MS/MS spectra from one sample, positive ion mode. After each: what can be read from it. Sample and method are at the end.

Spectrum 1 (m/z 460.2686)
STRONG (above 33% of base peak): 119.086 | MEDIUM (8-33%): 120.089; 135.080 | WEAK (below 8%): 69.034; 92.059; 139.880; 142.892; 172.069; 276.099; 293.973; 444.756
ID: Best ion formula, uncertain: C26H38NO6+. This scan alone may not settle the call. Observed at 457 s.
Peaks: 69.034 C4H5O+ | 119.086 C9H11+ | 135.080 C9H11O+

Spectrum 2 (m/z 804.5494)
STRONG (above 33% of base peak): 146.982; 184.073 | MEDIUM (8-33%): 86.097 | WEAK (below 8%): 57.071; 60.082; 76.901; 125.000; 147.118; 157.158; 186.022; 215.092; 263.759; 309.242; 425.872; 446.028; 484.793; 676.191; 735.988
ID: Likely the lipid PC 38:7 (C46H78NO8P, [M+H]+). Observed at 441 s.
Peaks: 86.097 C5H12N+ | 125.000 C2H6O4P+ | 184.073 C5H15NO4P+

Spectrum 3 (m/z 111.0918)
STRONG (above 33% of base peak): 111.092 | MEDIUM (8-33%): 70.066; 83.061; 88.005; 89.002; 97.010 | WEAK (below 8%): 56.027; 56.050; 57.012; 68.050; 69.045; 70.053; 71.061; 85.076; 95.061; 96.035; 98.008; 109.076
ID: The ion is C6H11N2+. Observed at 460 s.
Peaks: 56.050 C3H6N+ | 68.050 C4H6N+ | 69.045 C3H5N2+ | 70.066 C4H8N+ | 71.061 C3H7N2+ | 83.061 C4H7N2+ | 85.076 C4H9N2+ | 95.061 C5H7N2+ | 111.092 precursor

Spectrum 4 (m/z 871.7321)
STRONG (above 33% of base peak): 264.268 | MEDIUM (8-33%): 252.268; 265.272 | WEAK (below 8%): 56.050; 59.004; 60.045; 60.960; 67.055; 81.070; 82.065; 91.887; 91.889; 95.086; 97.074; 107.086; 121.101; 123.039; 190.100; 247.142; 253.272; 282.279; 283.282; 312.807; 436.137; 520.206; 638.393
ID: Best ion formula, uncertain: C50H99N2O9+. Observed at 450 s.
Peaks: 95.086 C7H11+ | 252.268 C17H34N+ | 264.268 C18H34N+ | 282.279 C18H36NO+

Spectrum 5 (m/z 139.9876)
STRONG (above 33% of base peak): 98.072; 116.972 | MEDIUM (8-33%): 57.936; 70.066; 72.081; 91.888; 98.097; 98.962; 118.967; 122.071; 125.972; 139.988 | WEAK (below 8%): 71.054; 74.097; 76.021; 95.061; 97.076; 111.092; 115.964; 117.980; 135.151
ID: Likely inorganic or metal-containing ion. Observed at 450 s.

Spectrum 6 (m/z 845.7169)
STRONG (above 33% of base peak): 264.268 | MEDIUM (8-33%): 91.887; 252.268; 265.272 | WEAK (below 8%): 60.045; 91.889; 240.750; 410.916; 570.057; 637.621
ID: Best ion formula, uncertain: C48H97N2O9+. Another ion of the same compound would help confirm this. Observed at 452 s.
Peaks: 60.045 C2H6NO+ | 252.268 C17H34N+ | 264.268 C18H34N+

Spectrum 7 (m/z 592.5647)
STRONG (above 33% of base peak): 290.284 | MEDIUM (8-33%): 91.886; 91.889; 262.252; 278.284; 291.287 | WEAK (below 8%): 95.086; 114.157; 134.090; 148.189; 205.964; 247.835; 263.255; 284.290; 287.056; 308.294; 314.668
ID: A weak lead: Cer 38:2;O2, C38H73NO3, [M+H]+. This scan alone may not settle the call. Observed at 439 s.
Peaks: 95.086 C7H11+ | 262.252 C18H32N+ | 278.284 C19H36N+ | 290.284 C20H36N+ | 308.294 C20H38NO+

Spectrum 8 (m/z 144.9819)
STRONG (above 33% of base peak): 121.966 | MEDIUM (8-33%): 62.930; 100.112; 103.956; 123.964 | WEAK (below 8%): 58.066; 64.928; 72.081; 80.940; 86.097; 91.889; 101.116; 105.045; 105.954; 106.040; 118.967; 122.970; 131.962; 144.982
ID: Likely inorganic or metal-containing ion. Observed at 462 s.

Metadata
Acquired on: Q Exactive
Study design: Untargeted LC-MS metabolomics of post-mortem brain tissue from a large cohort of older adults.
Sample: run type: blank
Dataset: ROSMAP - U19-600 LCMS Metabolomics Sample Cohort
Tags: brain
